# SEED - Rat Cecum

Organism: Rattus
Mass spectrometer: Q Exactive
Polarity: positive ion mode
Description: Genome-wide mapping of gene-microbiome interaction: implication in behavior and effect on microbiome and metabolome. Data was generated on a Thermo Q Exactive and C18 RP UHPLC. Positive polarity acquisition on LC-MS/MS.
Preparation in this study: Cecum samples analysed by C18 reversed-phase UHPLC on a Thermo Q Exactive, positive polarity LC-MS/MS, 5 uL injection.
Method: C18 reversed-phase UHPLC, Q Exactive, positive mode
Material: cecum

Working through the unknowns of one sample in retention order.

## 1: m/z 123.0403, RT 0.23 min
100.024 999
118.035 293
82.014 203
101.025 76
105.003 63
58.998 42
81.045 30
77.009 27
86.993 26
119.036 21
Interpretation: Likely magnesium adduct ion: MgC4H7N2O+. Estimated probability 0.89.

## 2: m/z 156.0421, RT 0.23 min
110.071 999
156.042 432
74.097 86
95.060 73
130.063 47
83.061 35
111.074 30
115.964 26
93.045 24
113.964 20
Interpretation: Reads as inorganic or metal-containing ion. This scan alone may not settle the call. Estimated probability 0.78.

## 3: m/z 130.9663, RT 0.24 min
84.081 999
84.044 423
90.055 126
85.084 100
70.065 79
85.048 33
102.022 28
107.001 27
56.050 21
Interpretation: Likely iron adduct ion: FeC2H5NO2+. This scan alone may not settle the call. Estimated probability 0.95.

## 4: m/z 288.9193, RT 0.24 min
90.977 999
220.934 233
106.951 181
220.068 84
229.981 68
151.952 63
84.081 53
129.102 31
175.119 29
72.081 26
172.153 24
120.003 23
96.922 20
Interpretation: Reads as inorganic or metal-containing ion. Estimated probability 0.80.

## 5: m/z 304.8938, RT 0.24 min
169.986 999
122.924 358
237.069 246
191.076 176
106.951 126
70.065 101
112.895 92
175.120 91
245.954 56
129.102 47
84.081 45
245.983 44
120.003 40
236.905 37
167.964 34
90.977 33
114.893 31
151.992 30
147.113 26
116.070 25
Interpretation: Reads as inorganic or metal-containing ion. Estimated probability 0.80.

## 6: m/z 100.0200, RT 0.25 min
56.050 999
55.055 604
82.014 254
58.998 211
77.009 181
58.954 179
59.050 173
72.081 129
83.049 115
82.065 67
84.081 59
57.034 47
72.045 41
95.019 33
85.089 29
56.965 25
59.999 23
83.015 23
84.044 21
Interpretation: Unknown.

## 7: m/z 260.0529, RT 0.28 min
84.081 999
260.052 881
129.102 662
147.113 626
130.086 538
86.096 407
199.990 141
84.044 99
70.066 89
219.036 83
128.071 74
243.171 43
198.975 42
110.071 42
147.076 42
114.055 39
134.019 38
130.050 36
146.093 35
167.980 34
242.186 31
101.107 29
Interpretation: Tentative composition C11H11NNaO5+. Another ion of the same compound would help confirm this.

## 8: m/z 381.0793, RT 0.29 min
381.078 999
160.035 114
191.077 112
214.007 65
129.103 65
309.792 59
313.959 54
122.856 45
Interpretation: Reads as inorganic or metal-containing ion. This scan alone may not settle the call. Estimated probability 0.78.
